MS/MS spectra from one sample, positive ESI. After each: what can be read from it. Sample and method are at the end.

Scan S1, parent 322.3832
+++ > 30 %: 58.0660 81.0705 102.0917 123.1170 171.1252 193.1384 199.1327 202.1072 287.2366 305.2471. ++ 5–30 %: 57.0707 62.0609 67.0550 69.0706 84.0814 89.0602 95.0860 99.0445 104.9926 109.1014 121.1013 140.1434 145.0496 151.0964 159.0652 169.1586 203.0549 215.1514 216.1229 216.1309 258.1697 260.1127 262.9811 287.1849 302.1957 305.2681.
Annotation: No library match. Formula: undetermined. Small ions: 102.0917 C5H12NO+, 99.0445 C5H7O2+, 95.0860 C7H11+, 89.0602 C4H9O2+, 84.0814 C5H10N+, 81.0705 C6H9+, 69.0706 C5H9+, 67.0550 C5H7+, 62.0609 C2H8NO+, 58.0660 C3H8N+, 57.0707 C4H9+. Commonly read as 89.0602 (polyethylene glycol unit), 84.0814 (lysine or pipecolate immonium), though other structures fit. CE 25.

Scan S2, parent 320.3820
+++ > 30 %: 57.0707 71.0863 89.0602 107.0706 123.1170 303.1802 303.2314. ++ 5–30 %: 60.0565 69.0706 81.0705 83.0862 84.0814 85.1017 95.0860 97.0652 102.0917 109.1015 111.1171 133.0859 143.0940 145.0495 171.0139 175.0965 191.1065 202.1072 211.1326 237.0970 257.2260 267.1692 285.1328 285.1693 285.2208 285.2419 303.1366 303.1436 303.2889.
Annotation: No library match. Formula: undetermined. Small ions: 109.1015 C8H13+, 107.0706 C4H11O3+, 102.0917 C5H12NO+, 97.0652 C6H9O+, 95.0860 C7H11+, 89.0602 C4H9O2+, 85.1017 C6H13+, 84.0814 C5H10N+, 83.0862 C6H11+, 81.0705 C6H9+, 71.0863 C5H11+, 69.0706 C5H9+, 57.0707 C4H9+. Commonly read as 89.0602 (polyethylene glycol unit), though other structures fit. CE 25.

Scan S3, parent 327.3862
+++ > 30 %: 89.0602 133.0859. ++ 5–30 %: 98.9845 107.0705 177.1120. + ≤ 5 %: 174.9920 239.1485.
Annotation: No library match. Formula: undetermined. Small ions: 107.0705 C4H11O3+, 89.0602 C4H9O2+. Commonly read as 89.0602 (polyethylene glycol unit), though other structures fit. CE 25.

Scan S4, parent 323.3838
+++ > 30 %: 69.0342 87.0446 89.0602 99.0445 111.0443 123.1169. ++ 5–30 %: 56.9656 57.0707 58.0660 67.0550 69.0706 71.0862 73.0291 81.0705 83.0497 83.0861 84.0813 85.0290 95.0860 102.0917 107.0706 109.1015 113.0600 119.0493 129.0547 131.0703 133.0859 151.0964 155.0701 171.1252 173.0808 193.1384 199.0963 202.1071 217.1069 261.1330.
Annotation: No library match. Formula: undetermined. Small ions: 109.1015 C8H13+, 107.0706 C4H11O3+, 102.0917 C5H12NO+, 99.0445 C5H7O2+, 95.0860 C7H11+, 89.0602 C4H9O2+, 87.0446 C4H7O2+, 85.0290 C4H5O2+, 84.0813 C5H10N+, 83.0861 C6H11+, 83.0497 C5H7O+, 81.0705 C6H9+, 73.0291 C3H5O2+, 71.0862 C5H11+, 69.0706 C5H9+, 69.0342 C4H5O+, 67.0550 C5H7+, 58.0660 C3H8N+, 57.0707 C4H9+. Commonly read as 89.0602 (polyethylene glycol unit), though other structures fit. CE 25.

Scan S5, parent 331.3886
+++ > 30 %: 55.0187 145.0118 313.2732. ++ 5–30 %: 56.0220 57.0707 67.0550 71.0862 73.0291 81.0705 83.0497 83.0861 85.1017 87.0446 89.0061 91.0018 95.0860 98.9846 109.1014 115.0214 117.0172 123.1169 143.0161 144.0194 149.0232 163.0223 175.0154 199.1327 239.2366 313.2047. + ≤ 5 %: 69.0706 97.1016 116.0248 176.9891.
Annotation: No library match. Formula: undetermined. Small ions: 95.0860 C7H11+, 87.0446 C4H7O2+, 85.1017 C6H13+, 83.0861 C6H11+, 83.0497 C5H7O+, 81.0705 C6H9+, 73.0291 C3H5O2+, 71.0862 C5H11+, 67.0550 C5H7+, 57.0707 C4H9+, 55.0187 C3H3O+. CE 25.

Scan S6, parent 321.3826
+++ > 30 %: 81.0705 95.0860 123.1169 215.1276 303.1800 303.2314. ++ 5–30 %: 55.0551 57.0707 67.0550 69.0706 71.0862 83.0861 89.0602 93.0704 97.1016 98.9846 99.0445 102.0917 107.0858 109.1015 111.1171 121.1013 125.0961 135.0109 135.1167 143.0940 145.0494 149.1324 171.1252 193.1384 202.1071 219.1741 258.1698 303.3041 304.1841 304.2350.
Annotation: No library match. Formula: undetermined. Small ions: 107.0858 C8H11+, 102.0917 C5H12NO+, 99.0445 C5H7O2+, 97.1016 C7H13+, 95.0860 C7H11+, 93.0704 C7H9+, 89.0602 C4H9O2+, 83.0861 C6H11+, 81.0705 C6H9+, 71.0862 C5H11+, 69.0706 C5H9+, 67.0550 C5H7+, 57.0707 C4H9+, 55.0551 C4H7+. Commonly read as 89.0602 (polyethylene glycol unit), though other structures fit. CE 25.

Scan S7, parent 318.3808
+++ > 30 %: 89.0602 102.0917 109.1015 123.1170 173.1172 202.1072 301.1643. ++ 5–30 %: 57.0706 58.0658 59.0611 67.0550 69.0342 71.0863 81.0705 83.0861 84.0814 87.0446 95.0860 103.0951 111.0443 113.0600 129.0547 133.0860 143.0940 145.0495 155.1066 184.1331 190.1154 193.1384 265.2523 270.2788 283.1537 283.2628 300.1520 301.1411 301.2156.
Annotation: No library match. Formula: undetermined. Small ions: 109.1015 C8H13+, 102.0917 C5H12NO+, 95.0860 C7H11+, 89.0602 C4H9O2+, 87.0446 C4H7O2+, 84.0814 C5H10N+, 83.0861 C6H11+, 81.0705 C6H9+, 71.0863 C5H11+, 69.0342 C4H5O+, 67.0550 C5H7+, 59.0611 C2H7N2+, 58.0658 C3H8N+, 57.0706 C4H9+. Commonly read as 89.0602 (polyethylene glycol unit), though other structures fit. CE 25.

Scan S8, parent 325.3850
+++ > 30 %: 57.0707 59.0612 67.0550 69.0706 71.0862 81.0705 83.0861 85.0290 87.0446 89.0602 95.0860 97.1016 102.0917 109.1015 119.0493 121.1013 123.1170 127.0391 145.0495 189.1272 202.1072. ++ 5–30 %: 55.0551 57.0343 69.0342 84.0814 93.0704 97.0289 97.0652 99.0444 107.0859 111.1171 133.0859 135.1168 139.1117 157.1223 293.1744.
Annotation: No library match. Formula: undetermined. Small ions: 109.1015 C8H13+, 107.0859 C8H11+, 102.0917 C5H12NO+, 99.0444 C5H7O2+, 97.1016 C7H13+, 97.0652 C6H9O+, 97.0289 C5H5O2+, 95.0860 C7H11+, 93.0704 C7H9+, 89.0602 C4H9O2+, 87.0446 C4H7O2+, 85.0290 C4H5O2+, 84.0814 C5H10N+, 83.0861 C6H11+, 81.0705 C6H9+, 71.0862 C5H11+, 69.0706 C5H9+, 69.0342 C4H5O+, 67.0550 C5H7+, 59.0612 C2H7N2+, 57.0707 C4H9+, 57.0343 C3H5O+, 55.0551 C4H7+. Commonly read as 89.0602 (polyethylene glycol unit), 84.0814 (lysine or pipecolate immonium), though other structures fit. CE 25.

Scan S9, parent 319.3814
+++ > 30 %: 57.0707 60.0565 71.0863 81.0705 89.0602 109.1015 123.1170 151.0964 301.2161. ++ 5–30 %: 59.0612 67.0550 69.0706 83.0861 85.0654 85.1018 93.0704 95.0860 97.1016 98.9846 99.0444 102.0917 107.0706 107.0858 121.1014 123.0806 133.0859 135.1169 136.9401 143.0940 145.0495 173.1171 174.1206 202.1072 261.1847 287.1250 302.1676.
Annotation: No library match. Formula: undetermined. Small ions: 109.1015 C8H13+, 107.0858 C8H11+, 107.0706 C4H11O3+, 102.0917 C5H12NO+, 99.0444 C5H7O2+, 97.1016 C7H13+, 95.0860 C7H11+, 93.0704 C7H9+, 89.0602 C4H9O2+, 85.1018 C6H13+, 85.0654 C5H9O+, 83.0861 C6H11+, 81.0705 C6H9+, 71.0863 C5H11+, 69.0706 C5H9+, 67.0550 C5H7+, 59.0612 C2H7N2+, 57.0707 C4H9+. Commonly read as 89.0602 (polyethylene glycol unit), though other structures fit. CE 25.

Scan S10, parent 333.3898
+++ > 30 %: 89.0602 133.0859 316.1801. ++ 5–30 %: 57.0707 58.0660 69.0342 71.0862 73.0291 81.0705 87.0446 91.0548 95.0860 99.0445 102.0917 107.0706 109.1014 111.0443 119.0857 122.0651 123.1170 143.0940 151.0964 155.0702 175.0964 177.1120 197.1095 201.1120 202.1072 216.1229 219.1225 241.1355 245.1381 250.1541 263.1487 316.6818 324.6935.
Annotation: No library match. Formula: undetermined. Small ions: 107.0706 C4H11O3+, 102.0917 C5H12NO+, 99.0445 C5H7O2+, 95.0860 C7H11+, 91.0548 C7H7+, 89.0602 C4H9O2+, 87.0446 C4H7O2+, 81.0705 C6H9+, 73.0291 C3H5O2+, 71.0862 C5H11+, 69.0342 C4H5O+, 58.0660 C3H8N+, 57.0707 C4H9+. Commonly read as 89.0602 (polyethylene glycol unit), though other structures fit. CE 25.

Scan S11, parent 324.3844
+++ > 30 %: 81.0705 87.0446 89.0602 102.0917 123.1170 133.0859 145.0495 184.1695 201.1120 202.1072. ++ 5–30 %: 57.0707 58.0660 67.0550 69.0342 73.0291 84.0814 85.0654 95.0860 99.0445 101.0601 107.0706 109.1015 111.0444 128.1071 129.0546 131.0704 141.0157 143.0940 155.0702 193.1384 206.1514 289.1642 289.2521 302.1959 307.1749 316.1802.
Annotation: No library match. Formula: undetermined. Small ions: 111.0444 C6H7O2+, 109.1015 C8H13+, 107.0706 C4H11O3+, 102.0917 C5H12NO+, 101.0601 C5H9O2+, 99.0445 C5H7O2+, 95.0860 C7H11+, 89.0602 C4H9O2+, 87.0446 C4H7O2+, 85.0654 C5H9O+, 84.0814 C5H10N+, 81.0705 C6H9+, 73.0291 C3H5O2+, 69.0342 C4H5O+, 67.0550 C5H7+, 58.0660 C3H8N+, 57.0707 C4H9+. Commonly read as 89.0602 (polyethylene glycol unit), 84.0814 (lysine or pipecolate immonium), though other structures fit. CE 25.

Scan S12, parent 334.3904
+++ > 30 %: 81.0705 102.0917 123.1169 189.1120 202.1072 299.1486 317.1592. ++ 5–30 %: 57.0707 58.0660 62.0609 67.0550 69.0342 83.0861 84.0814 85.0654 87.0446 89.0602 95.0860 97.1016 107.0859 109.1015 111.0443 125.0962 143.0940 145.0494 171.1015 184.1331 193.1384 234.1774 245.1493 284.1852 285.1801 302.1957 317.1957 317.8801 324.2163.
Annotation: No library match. Formula: undetermined. Small ions: 107.0859 C8H11+, 102.0917 C5H12NO+, 97.1016 C7H13+, 95.0860 C7H11+, 89.0602 C4H9O2+, 87.0446 C4H7O2+, 85.0654 C5H9O+, 84.0814 C5H10N+, 83.0861 C6H11+, 81.0705 C6H9+, 69.0342 C4H5O+, 67.0550 C5H7+, 62.0609 C2H8NO+, 58.0660 C3H8N+, 57.0707 C4H9+. Commonly read as 84.0814 (lysine or pipecolate immonium), though other structures fit. CE 25.

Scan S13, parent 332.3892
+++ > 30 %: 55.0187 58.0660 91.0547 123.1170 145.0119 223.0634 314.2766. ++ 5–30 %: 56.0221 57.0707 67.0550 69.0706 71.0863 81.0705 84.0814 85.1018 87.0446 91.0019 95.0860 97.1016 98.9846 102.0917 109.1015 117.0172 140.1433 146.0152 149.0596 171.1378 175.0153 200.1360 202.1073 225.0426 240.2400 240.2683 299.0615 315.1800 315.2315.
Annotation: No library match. Formula: undetermined. Small ions: 109.1015 C8H13+, 102.0917 C5H12NO+, 97.1016 C7H13+, 95.0860 C7H11+, 91.0547 C7H7+, 87.0446 C4H7O2+, 85.1018 C6H13+, 84.0814 C5H10N+, 81.0705 C6H9+, 71.0863 C5H11+, 69.0706 C5H9+, 67.0550 C5H7+, 58.0660 C3H8N+, 57.0707 C4H9+. Commonly read as 91.0547 (benzyl or tropylium), though other structures fit. CE 25.

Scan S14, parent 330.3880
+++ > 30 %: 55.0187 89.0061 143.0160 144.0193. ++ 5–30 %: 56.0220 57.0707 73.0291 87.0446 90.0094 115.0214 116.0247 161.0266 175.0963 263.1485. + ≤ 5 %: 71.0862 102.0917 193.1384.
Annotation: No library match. Formula: undetermined. Small ions: 87.0446 C4H7O2+, 73.0291 C3H5O2+, 57.0707 C4H9+, 55.0187 C3H3O+. CE 25.

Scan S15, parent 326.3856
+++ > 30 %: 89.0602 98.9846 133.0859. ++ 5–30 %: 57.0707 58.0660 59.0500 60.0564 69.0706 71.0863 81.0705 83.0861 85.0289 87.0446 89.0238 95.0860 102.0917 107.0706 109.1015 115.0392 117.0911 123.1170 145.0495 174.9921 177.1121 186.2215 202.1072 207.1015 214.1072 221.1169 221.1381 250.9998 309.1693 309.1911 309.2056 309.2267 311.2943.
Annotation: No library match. Formula: undetermined. Small ions: 109.1015 C8H13+, 107.0706 C4H11O3+, 102.0917 C5H12NO+, 95.0860 C7H11+, 89.0602 C4H9O2+, 89.0238 C3H5O3+, 87.0446 C4H7O2+, 85.0289 C4H5O2+, 83.0861 C6H11+, 81.0705 C6H9+, 71.0863 C5H11+, 69.0706 C5H9+, 59.0500 C3H7O+, 58.0660 C3H8N+, 57.0707 C4H9+. Commonly read as 89.0602 (polyethylene glycol unit), though other structures fit. CE 25.

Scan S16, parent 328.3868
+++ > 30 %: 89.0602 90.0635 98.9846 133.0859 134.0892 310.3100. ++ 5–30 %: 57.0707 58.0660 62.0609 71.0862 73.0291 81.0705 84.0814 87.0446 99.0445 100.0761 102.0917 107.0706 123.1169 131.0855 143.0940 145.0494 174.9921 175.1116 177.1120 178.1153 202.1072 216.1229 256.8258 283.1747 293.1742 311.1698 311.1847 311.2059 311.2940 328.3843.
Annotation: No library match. Formula: undetermined. Small ions: 107.0706 C4H11O3+, 102.0917 C5H12NO+, 100.0761 C5H10NO+, 99.0445 C5H7O2+, 89.0602 C4H9O2+, 87.0446 C4H7O2+, 84.0814 C5H10N+, 81.0705 C6H9+, 73.0291 C3H5O2+, 71.0862 C5H11+, 62.0609 C2H8NO+, 58.0660 C3H8N+, 57.0707 C4H9+. Commonly read as 89.0602 (polyethylene glycol unit), though other structures fit. CE 25.

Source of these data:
Organism: Mus musculus
MS platform: Thermo Q Exactive Plus Orbitrap
Study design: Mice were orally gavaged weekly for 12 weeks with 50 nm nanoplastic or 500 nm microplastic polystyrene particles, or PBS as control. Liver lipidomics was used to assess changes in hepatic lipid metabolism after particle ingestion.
Sample metadata: material: liver; time: 12 weeks; treatment: vehicle (PBS); condition: PBS; sample source: Liver
Study: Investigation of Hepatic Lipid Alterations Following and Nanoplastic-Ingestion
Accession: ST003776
